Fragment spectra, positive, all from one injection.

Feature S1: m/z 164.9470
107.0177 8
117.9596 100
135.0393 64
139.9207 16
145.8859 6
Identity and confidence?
Likely inorganic or metal-containing ion. Eluted at 152 s.

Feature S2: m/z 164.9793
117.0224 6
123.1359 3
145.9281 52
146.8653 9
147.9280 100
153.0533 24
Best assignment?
Likely inorganic or metal-containing ion. Eluted at 116 s.

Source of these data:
Organism or sample type: Fungi
Instrument: amaZon X
Preparation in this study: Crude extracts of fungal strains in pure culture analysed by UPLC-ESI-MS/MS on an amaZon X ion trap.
Run details: setting: root endosphere isolate; method: UPLC-ESI-MS/MS, amaZon X; material: crude extract of pure fungal culture
Data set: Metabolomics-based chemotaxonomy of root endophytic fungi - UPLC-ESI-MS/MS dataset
Keywords: Endophytes, Fungi
MassIVE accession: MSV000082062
